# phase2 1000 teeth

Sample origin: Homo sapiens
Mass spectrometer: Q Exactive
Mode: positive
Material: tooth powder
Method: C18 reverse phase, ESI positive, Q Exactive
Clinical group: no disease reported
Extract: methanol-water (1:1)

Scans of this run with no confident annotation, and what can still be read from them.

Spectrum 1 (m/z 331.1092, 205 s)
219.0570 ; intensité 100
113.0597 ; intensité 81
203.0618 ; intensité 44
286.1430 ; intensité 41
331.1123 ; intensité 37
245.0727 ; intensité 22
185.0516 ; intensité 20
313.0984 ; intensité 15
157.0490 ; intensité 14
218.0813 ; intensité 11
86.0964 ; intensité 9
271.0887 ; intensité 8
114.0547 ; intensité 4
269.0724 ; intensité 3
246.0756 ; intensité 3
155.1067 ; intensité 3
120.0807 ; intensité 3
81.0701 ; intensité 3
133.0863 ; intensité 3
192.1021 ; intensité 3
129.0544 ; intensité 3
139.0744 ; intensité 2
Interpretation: Precursor loses H2O to 313.0984, C6H10O4 to 185.0516. Tentative formulas, best first: C17H16FN2O4+, score 0.53. The first would be C17H15FN2O4 as [M+H]+. If C17H16FN2O4+: fragments: 313.0984 C17H14FN2O3+, 271.0887 C15H12FN2O2+, 245.0727 C13H10FN2O2+, 219.0570 C11H8FN2O2+, 203.0618 C11H8FN2O+, 185.0516 C11H6FN2+, 157.0490 C7H9O4+, 114.0547 C5H8NO2+, 113.0597 C6H9O2+.

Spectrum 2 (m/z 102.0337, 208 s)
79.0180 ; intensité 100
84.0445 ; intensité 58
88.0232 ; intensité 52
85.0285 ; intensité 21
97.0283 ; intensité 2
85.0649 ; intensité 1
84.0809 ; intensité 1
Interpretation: Best ion formula, uncertain: C7H4N+. Another ion of the same compound would help confirm this. Some main peaks are unassigned, so the spectrum may be mixed.

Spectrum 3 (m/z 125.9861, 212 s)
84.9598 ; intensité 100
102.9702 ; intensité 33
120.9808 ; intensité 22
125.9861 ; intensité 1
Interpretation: Likely calcium adduct ion: CaC3H4NO2+.

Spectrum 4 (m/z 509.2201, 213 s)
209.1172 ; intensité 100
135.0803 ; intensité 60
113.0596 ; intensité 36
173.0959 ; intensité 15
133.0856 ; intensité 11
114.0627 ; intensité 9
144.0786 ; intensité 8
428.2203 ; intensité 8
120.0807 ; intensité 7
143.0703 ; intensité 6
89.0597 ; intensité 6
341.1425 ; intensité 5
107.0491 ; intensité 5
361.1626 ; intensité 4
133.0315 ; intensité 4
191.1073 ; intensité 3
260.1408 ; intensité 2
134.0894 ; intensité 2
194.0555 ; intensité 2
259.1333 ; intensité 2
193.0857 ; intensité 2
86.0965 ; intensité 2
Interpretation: Fragments with one fitting formula: 143.0703 C7H11O3+, 120.0807 C8H10N+, 89.0597 C4H9O2+.

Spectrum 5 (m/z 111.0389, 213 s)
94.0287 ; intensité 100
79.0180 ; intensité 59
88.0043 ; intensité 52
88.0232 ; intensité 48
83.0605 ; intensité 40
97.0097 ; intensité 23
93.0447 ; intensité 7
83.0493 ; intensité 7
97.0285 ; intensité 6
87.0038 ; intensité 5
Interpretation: No confident match or formula.

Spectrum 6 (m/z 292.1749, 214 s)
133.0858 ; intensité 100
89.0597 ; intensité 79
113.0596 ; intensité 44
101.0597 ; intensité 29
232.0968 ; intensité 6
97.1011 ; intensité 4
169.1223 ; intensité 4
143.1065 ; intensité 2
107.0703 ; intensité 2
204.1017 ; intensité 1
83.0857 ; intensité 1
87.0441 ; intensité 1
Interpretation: Best ion formula, uncertain: C13H26NO6+.
Fragment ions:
89.0597: C4H9O2+
97.1011: C7H13+
101.0597: C5H9O2+
113.0596: C6H9O2+
133.0858: C6H13O3+

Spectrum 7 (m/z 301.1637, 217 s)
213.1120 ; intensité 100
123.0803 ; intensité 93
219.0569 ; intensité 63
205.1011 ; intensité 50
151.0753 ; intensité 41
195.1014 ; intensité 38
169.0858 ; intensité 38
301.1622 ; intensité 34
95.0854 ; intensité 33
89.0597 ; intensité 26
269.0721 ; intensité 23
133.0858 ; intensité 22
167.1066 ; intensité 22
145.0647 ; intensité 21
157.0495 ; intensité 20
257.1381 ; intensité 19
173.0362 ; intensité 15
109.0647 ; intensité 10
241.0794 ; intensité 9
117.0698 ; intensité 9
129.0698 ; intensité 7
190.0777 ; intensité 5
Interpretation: Fragments with one fitting formula: 129.0698 C10H9+, 117.0698 C9H9+, 95.0854 C7H11+, 89.0597 C4H9O2+.

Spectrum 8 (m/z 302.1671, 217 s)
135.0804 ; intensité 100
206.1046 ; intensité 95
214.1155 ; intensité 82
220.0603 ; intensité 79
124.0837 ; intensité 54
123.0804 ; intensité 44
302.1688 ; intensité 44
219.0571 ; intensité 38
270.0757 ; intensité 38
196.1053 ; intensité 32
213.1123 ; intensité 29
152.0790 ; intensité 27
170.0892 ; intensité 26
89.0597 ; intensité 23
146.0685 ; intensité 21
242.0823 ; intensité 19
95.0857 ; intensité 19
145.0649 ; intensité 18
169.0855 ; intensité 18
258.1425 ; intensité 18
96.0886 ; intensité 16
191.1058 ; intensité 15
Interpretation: Fragments with one fitting formula: 95.0857 C7H11+, 89.0597 C4H9O2+.

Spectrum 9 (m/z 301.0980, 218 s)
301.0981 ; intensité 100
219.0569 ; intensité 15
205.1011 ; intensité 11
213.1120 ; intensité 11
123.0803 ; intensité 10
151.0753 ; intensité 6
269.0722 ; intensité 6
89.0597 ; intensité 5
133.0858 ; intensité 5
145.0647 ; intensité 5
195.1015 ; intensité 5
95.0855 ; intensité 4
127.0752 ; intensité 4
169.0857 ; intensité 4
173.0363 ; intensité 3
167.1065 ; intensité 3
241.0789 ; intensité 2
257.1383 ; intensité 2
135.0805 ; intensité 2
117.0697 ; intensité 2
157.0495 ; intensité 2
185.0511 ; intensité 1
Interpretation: Precursor loses CH4O to 269.0722. Fragments with one fitting formula: 117.0697 C9H9+, 95.0855 C7H11+, 89.0597 C4H9O2+.

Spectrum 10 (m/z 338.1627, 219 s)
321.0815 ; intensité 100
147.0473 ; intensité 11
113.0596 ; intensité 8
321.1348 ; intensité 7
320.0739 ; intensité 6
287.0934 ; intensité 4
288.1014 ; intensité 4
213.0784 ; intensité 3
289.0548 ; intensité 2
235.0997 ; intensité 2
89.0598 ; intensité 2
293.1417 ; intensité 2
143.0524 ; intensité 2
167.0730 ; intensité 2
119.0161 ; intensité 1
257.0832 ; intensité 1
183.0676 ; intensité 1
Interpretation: The ion is C14H28NO6S+. This scan alone may not settle the call. Some main peaks are unassigned, so the spectrum may be mixed.

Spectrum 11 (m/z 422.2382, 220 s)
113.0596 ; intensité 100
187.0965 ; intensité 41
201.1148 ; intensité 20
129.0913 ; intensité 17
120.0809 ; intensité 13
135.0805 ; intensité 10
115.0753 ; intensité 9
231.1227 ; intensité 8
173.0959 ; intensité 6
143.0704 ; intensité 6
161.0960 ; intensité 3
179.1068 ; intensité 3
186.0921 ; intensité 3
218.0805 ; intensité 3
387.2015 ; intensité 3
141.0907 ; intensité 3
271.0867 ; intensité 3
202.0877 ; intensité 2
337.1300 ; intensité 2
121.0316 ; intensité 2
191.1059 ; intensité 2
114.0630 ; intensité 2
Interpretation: Best ion formula, uncertain: C19H36NO9+.
Fragment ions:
113.0596: C6H9O2+
115.0753: C6H11O2+
129.0913: C7H13O2+
135.0805: C9H11O+
143.0704: C7H11O3+
173.0959: C12H13O+
187.0965: C9H15O4+
201.1148: C13H15NO+•
231.1227: C11H19O5+

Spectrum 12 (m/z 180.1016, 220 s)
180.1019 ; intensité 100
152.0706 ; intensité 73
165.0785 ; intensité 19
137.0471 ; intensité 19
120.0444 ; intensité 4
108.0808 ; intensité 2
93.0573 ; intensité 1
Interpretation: [M+H]+ of C10H13NO2; best candidate, uncertain: ethyl 4-(methylamino)benzoate, CCOC(=O)c1ccc(NC)cc1. Likely class: Benzene and substituted derivatives.
Ranked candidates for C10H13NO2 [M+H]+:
ethyl 4-(methylamino)benzoate, CCOC(=O)c1ccc(NC)cc1: 0.54
none of these: 0.46
Fragment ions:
120.0444: C7H6NO+ (loss of C3H8O)
137.0471: C7H7NO2+•
152.0706: C8H10NO2+ (loss of C2H4)
165.0785: C9H11NO2+•
180.1019: precursor

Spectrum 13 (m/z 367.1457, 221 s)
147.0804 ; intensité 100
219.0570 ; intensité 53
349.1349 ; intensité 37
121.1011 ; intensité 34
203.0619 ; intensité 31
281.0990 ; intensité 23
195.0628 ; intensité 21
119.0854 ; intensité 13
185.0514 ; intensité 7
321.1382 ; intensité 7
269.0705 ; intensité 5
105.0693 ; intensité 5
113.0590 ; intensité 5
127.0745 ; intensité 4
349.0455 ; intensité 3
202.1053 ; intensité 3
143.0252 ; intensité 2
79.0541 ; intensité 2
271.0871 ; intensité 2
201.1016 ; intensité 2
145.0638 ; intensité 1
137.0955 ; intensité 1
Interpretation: Precursor loses H2O to 349.1349. Fragments with one fitting formula: 121.1011 C9H13+, 119.0854 C9H11+.

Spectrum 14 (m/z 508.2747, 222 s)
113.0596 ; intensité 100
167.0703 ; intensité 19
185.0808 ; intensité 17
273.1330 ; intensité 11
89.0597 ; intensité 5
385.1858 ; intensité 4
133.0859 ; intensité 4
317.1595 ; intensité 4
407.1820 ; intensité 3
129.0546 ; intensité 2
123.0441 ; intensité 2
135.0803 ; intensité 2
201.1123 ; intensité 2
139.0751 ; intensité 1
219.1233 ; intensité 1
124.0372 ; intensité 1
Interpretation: Likely formula C23H38O11 ([M+NH4]+, ion C23H42NO11+).
Fragment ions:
89.0597: C4H9O2+
113.0596: C6H9O2+
133.0859: C6H13O3+
167.0703: C9H11O3+
185.0808: C9H13O4+
273.1330: C13H21O6+
317.1595: C15H25O7+

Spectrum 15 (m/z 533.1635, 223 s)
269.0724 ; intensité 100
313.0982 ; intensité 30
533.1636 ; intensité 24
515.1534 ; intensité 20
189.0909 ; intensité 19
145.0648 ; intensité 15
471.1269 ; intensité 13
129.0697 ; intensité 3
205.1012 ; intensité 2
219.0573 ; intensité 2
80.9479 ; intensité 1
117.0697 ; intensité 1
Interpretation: Precursor loses H2O to 515.1534. Tentative formulas, best first: C30H31O5P2+, score 0.77; C25H26N4NaO8+, score 0.09. The first would be C30H30O5P2 as [M+H]+. If C30H31O5P2+: assigned ions: 515.1534 C30H29O4P2+, 471.1269 C28H25O3P2+, 189.0909 C12H13O2+, 145.0648 C10H9O+.

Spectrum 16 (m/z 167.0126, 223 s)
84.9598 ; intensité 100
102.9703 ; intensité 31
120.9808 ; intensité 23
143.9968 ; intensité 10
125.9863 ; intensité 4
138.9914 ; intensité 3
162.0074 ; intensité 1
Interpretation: Reads as inorganic or metal-containing ion.

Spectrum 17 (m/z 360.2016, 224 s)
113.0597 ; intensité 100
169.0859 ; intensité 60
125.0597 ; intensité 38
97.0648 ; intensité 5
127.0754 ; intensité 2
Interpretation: Tentative formulas, best first: C17H30NO7+, score 0.86. If C17H30NO7+: peaks explained: 169.0859 C9H13O3+, 125.0597 C7H9O2+, 113.0597 C6H9O2+, 97.0648 C6H9O+.

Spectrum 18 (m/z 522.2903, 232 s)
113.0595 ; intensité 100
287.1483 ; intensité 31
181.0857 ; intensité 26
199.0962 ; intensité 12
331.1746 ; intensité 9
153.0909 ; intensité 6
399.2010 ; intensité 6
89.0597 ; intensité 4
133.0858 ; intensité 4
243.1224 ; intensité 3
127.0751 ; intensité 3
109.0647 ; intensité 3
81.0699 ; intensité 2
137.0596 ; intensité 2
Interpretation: Likely formula C24H40O11 ([M+NH4]+, ion C24H44NO11+).
Fragment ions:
89.0597: C4H9O2+
113.0595: C6H9O2+
133.0858: C6H13O3+
153.0909: C9H13O2+
181.0857: C10H13O3+
199.0962: C10H15O4+
287.1483: C14H23O6+
331.1746: C16H27O7+

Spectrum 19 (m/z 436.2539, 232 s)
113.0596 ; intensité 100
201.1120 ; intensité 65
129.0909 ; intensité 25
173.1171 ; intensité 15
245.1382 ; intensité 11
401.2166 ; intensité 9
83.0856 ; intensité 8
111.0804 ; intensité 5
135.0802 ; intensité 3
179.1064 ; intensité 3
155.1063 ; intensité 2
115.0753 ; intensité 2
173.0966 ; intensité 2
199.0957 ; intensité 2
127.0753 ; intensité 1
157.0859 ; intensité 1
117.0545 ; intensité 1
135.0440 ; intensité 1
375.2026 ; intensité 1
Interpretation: Likely formula C20H34O9 ([M+NH4]+, ion C20H38NO9+). This scan alone may not settle the call.
Ranked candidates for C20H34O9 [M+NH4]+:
C=C(C)C(=O)OCCOCCOCCOCCOCCOCCOC(=O)C(=C)C: 0.12
none of these: 0.88
Fragment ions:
83.0856: C6H11+
111.0804: C7H11O+
113.0596: C6H9O2+
129.0909: C7H13O2+
173.1171: C9H17O3+
201.1120: C10H17O4+
245.1382: C12H21O5+
401.2166: C20H33O8+ (loss of H2O + NH3)

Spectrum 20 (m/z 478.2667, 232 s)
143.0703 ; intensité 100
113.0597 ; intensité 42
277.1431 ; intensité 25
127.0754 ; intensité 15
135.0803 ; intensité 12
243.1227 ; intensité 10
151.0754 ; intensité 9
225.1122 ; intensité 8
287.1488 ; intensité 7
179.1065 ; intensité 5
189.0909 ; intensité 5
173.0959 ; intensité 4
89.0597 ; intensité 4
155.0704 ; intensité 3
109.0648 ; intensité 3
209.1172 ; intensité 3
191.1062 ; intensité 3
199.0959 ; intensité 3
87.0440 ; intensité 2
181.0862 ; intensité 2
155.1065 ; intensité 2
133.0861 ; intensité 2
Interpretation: Tentative formulas, best first: C22H40NO10+, score 0.11.

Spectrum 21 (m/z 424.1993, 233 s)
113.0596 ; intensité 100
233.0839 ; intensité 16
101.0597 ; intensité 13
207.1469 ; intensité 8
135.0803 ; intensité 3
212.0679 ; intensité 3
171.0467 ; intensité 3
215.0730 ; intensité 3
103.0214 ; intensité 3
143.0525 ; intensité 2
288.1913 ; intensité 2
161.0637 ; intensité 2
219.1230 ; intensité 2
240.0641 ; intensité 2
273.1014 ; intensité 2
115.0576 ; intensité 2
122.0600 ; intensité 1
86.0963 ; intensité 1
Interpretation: Tentative formulas, best first: C18H34NO8S+, score 0.32.

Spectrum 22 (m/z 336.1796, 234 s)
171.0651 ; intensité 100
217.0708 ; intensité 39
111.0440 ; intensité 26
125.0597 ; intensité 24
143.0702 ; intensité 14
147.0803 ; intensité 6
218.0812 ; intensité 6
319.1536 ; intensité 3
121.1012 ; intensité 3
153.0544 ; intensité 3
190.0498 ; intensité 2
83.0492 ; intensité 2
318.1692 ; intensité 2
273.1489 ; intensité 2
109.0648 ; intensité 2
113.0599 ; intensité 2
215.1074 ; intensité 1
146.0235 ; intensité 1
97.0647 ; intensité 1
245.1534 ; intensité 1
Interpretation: Best ion formula, uncertain: C18H26NO5+.
Fragment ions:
111.0440: C6H7O2+
125.0597: C7H9O2+
143.0702: C7H11O3+
147.0803: C10H11O+
171.0651: C8H11O4+
218.0812: C12H12NO3+
